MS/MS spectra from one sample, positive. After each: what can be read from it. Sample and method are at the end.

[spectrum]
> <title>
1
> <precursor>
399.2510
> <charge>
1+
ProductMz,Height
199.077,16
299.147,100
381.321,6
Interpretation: Composition C18H40O7P+; not identified further. This scan alone may not settle the call. Much of the strong signal is not assigned to this ion. Retention 2015 s.

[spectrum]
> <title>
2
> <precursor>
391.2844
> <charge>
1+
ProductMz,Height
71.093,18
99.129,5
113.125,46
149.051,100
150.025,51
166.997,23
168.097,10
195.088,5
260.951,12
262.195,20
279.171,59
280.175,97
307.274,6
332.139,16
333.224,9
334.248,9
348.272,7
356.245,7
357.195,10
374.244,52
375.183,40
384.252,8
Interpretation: Composition C24H39O4+; not identified further. This scan alone may not settle the call. Much of the strong signal is not assigned to this ion. Retention 2002 s.

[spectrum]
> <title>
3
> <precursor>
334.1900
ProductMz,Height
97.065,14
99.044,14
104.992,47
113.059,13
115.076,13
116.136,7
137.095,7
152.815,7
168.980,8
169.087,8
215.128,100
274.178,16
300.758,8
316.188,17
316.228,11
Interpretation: By mass alone: 115.076 C6H11O2+, 97.065 C6H9O+. Retention 1992 s.

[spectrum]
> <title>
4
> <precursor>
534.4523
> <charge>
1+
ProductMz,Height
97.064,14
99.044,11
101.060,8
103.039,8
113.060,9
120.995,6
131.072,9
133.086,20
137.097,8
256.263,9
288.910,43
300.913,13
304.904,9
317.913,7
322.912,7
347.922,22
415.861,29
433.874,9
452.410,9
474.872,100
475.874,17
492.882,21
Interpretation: By mass alone: 133.086 C6H13O3+, 113.060 C6H9O2+, 103.039 C4H7O3+, 101.060 C5H9O2+, 99.044 C5H7O2+. Often a marker: 133.086 (polyethylene glycol unit); isomers are possible. Retention 2008 s.

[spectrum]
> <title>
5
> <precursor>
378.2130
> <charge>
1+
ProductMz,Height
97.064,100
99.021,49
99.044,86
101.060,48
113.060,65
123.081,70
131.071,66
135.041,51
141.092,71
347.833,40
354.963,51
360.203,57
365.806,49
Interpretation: Best ion formula, uncertain: C17H32NO8+. The call may need more than this one scan. Estimated probability 0.52. Retention 2002 s.
Peak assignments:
  360.203 = C17H30NO7+ (H2O lost)
  141.092 = C8H13O2+
  131.071 = C6H11O3+
  123.081 = C8H11O+
  113.060 = C6H9O2+
  101.060 = C5H9O2+
  99.044 = C5H7O2+
  97.064 = C6H9O+

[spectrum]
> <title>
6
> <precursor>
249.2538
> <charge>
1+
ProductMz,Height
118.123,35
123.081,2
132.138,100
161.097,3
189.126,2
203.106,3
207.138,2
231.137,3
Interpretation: By mass alone: 132.138 C7H18NO+, 118.123 C6H16NO+. Retention 2001 s.

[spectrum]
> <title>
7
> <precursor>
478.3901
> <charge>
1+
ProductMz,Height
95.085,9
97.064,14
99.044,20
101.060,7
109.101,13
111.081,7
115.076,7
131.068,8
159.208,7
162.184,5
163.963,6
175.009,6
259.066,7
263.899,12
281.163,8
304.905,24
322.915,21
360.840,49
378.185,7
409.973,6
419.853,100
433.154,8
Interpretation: Best ion formula, uncertain: C29H52NO4+. This scan alone may not settle the call. Much of the strong signal is not assigned to this ion. Retention 1999 s.

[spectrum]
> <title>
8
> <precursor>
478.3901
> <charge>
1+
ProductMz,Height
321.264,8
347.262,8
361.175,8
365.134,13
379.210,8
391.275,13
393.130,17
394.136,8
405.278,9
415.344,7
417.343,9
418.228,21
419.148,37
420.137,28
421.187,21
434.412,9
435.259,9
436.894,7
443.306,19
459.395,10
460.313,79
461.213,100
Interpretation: Best ion formula, uncertain: C29H52NO4+. This scan alone may not settle the call. Retention 2001 s.

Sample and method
Sample origin: Homo sapiens
Mass spectrometer: LTQ Velos ETD
Study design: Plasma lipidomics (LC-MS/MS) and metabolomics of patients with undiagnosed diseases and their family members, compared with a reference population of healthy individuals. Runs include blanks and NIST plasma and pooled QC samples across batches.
Material: blood plasma
Clinical group: undiagnosed disease network participant (proband or relative)
Method: LC-MS/MS lipidomics, positive mode
Study: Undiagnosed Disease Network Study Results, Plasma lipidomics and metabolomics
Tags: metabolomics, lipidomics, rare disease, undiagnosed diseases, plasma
